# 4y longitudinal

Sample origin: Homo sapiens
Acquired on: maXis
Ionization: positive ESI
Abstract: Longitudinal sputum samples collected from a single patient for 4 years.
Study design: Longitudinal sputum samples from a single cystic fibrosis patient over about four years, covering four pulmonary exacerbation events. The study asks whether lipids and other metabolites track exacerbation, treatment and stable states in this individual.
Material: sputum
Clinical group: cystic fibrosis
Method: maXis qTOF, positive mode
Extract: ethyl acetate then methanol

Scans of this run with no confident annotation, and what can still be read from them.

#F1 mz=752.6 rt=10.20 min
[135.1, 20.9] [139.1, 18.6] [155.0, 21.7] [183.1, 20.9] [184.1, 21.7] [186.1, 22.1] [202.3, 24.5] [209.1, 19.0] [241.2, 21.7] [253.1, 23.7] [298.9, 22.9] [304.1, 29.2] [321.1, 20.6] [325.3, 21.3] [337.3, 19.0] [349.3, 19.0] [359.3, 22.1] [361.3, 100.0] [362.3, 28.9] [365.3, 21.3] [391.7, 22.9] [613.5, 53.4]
Ion formula probably C43H79NO7P+. A better scan would help confirm this.

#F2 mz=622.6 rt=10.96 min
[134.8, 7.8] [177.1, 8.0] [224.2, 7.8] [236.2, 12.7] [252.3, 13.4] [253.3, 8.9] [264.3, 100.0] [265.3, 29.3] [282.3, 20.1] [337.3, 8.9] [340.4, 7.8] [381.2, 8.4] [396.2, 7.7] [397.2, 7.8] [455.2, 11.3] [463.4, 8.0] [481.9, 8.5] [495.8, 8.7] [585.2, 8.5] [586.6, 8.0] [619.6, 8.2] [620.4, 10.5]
Ion formula probably C40H80NO3+.

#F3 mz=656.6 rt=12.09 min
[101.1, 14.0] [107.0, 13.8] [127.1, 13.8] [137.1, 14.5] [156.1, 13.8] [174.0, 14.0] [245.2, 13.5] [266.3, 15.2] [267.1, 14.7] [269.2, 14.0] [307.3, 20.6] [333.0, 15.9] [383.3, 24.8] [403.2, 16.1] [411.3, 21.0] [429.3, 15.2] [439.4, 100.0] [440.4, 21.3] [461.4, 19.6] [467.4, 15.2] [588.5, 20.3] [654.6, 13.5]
Ion formula probably C39H78NO6+.

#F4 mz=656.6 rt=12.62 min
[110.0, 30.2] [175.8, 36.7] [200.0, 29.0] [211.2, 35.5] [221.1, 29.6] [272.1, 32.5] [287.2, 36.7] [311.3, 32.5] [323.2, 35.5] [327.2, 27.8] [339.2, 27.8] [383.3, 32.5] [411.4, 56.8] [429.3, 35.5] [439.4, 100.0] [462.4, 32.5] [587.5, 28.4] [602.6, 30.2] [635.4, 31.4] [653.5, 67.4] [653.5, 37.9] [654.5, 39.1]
Ion formula probably C39H78NO6+.

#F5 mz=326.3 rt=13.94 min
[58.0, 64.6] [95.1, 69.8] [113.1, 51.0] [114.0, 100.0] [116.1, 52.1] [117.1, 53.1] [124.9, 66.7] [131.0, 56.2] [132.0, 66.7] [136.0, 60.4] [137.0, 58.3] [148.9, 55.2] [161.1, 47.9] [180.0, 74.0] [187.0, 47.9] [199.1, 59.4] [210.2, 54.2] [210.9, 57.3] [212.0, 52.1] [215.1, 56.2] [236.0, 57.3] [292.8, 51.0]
Fragment formulas: 117.1 C6H13O2+, 95.1 C7H11+. Ion formula probably C20H40NO2+.
